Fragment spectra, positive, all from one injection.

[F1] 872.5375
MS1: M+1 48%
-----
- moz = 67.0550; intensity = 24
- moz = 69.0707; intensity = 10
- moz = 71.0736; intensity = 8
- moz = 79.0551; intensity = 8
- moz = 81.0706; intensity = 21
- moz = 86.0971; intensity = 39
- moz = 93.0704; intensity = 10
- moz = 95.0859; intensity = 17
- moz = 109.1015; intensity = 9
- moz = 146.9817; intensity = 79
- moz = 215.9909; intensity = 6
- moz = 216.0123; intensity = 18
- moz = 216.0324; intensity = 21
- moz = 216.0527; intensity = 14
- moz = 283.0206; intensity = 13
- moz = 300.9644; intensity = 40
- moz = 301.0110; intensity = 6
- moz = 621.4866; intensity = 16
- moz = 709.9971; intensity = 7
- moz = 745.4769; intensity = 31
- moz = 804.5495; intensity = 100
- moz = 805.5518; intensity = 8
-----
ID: By mass alone: 109.1015 C8H13+, 95.0859 C7H11+, 93.0704 C7H9+, 86.0971 C5H12N+, 81.0706 C6H9+, 79.0551 C6H7+, 69.0707 C5H9+, 67.0550 C5H7+. No formula scored well. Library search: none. tR 603 s. Energy setting: 40.

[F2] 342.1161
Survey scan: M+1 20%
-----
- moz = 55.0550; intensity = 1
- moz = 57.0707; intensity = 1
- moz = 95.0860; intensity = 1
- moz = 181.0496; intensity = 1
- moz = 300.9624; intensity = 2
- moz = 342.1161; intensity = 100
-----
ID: By mass alone: 95.0860 C7H11+, 57.0707 C4H9+, 55.0550 C4H7+. No formula scored well. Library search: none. tR 603 s. Energy setting: 40.

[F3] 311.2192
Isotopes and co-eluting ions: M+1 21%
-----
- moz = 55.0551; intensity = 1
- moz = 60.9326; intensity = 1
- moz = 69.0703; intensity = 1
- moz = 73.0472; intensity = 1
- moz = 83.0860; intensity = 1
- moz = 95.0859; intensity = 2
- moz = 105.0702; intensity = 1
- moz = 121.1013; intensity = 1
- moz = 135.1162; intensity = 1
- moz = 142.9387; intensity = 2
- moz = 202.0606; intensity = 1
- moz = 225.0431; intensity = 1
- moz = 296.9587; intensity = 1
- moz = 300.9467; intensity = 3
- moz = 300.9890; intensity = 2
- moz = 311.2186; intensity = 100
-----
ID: By mass alone: 105.0702 C8H9+, 95.0859 C7H11+, 83.0860 C6H11+, 69.0703 C5H9+. No formula scored well. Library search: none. tR 603 s. Energy setting: 40.

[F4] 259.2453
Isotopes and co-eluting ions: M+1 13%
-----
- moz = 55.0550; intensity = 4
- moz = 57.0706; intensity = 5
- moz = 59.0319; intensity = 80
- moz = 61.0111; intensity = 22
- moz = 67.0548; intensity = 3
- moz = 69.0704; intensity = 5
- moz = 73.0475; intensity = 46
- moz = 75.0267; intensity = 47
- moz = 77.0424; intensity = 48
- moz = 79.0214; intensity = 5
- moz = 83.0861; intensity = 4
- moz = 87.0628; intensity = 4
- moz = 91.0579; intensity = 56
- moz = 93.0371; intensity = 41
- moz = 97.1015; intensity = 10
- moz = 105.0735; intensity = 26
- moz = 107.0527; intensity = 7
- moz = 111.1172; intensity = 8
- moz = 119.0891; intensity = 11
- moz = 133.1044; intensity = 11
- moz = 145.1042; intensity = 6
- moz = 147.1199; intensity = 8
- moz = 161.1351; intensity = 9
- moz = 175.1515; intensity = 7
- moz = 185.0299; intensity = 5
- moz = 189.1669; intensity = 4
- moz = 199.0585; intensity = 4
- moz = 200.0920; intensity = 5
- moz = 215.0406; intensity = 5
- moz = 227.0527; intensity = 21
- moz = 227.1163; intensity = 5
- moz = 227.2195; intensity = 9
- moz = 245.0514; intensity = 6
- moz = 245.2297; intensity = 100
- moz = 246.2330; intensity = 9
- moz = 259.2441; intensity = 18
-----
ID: No formula scored well. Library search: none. tR 603 s. Energy setting: 40.

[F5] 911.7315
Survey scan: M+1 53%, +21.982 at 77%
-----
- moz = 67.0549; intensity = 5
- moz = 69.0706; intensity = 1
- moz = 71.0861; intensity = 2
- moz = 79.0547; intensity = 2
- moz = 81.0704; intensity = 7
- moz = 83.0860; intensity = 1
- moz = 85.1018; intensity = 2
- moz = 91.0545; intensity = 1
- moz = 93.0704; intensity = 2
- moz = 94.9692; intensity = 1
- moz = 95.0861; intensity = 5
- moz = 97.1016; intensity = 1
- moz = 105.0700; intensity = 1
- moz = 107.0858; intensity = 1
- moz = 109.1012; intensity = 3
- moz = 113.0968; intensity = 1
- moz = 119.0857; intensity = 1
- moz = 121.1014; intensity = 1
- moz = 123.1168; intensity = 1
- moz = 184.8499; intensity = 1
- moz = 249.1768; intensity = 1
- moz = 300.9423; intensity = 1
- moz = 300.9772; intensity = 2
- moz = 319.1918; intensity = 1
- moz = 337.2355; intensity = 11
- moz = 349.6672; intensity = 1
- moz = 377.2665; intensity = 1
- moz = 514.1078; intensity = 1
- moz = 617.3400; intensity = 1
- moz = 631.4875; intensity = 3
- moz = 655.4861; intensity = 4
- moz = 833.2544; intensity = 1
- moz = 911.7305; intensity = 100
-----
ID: Tentative composition C55H100NaO8+. tR 603 s. Energy setting: 40.
Peaks: 67.0549 C5H7+; 69.0706 C5H9+; 71.0861 C5H11+; 79.0547 C6H7+; 81.0704 C6H9+; 83.0860 C6H11+; 85.1018 C6H13+; 91.0545 C7H7+; 93.0704 C7H9+; 95.0861 C7H11+; 97.1016 C7H13+; 105.0700 C8H9+; 107.0858 C8H11+; 109.1012 C8H13+; 113.0968 C7H13O+; 119.0857 C9H11+; 121.1014 C9H13+; 123.1168 C9H15+; 319.1918 C19H27O4+; 337.2355 C18H34NaO4+; 377.2665 C21H38NaO4+; 911.7305 C55H100NaO8+ (precursor)

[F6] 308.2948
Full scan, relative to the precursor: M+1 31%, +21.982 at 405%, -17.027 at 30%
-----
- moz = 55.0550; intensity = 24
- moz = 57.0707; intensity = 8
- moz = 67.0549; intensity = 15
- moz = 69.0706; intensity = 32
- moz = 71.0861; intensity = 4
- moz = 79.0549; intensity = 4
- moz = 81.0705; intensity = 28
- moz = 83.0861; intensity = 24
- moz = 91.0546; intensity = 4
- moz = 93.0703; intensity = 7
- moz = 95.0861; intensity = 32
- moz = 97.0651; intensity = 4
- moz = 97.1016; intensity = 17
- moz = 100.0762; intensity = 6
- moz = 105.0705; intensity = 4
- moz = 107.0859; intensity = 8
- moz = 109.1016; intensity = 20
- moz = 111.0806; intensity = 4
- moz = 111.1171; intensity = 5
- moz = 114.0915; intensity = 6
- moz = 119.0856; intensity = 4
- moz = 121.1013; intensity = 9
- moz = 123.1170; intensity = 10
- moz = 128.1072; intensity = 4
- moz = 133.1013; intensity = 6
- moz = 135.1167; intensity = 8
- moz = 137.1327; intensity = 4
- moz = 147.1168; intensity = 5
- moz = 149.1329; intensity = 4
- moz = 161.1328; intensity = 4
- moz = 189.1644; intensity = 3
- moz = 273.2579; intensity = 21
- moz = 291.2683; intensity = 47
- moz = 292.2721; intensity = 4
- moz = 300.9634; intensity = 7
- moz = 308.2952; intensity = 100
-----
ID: C20H38NO+; most likely C20H37NO as [M+H]+. No structure assigned. tR 603 s. Energy setting: 40.
Peaks: 55.0550 C4H7+; 57.0707 C4H9+; 67.0549 C5H7+; 69.0706 C5H9+; 71.0861 C5H11+; 79.0549 C6H7+; 81.0705 C6H9+; 83.0861 C6H11+; 91.0546 C7H7+; 93.0703 C7H9+; 95.0861 C7H11+; 97.0651 C6H9O+; 97.1016 C7H13+; 100.0762 C5H10NO+; 105.0705 C8H9+; 107.0859 C8H11+; 109.1016 C8H13+ (C12H25NO lost); 111.0806 C7H11O+ (C13H27N lost); 111.1171 C8H15+ (C12H23NO lost); 114.0915 C6H12NO+ (C14H26 lost); 119.0856 C9H11+ (C11H27NO lost); 121.1013 C9H13+ (C11H25NO lost); 123.1170 C9H15+ (C11H23NO lost); 128.1072 C7H14NO+ (C13H24 lost); 133.1013 C10H13+ (C10H25NO lost); 135.1167 C10H15+ (C10H23NO lost); 137.1327 C10H17+ (C10H21NO lost); 147.1168 C11H15+ (C9H23NO lost); 149.1329 C11H17+ (C9H21NO lost); 161.1328 C12H17+ (C8H21NO lost); 273.2579 C20H33+ (H2O + NH3 lost); 291.2683 C20H35O+ (NH3 lost); 308.2952 C20H38NO+ (precursor)

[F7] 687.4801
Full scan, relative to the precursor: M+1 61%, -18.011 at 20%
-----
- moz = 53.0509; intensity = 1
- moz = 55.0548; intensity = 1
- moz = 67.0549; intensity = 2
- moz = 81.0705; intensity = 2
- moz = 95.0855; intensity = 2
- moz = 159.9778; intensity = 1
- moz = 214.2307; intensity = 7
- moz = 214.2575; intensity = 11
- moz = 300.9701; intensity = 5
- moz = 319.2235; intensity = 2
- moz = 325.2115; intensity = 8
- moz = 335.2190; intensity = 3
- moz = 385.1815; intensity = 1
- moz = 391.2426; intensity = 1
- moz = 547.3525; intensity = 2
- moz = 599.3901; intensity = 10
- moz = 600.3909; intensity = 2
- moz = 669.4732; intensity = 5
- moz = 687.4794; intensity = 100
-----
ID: Mass differences fit H2O to 669.4732. By mass alone: 95.0855 C7H11+, 81.0705 C6H9+, 67.0549 C5H7+, 55.0548 C4H7+. No formula scored well. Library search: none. tR 604 s. Energy setting: 40.

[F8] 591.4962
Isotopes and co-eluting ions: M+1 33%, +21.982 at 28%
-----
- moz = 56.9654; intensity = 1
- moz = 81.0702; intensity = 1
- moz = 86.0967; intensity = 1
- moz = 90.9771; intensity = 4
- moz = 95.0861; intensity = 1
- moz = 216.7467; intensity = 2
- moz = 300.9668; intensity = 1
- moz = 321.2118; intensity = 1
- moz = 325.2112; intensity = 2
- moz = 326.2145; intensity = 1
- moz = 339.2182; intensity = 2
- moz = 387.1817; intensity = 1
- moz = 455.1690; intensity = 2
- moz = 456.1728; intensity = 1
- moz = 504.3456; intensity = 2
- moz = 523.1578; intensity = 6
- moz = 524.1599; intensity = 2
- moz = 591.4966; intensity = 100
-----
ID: By mass alone: 95.0861 C7H11+, 86.0967 C5H12N+, 81.0702 C6H9+. No formula scored well. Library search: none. tR 604 s. Energy setting: 40.

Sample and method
Organism: Triticum aestivum
Acquired on: Thermo Q Exactive HF-X Orbitrap
Extract: 80% methanol
Strain: Zhoumai 22
Material: grain
Method: positive polarity, C18
Run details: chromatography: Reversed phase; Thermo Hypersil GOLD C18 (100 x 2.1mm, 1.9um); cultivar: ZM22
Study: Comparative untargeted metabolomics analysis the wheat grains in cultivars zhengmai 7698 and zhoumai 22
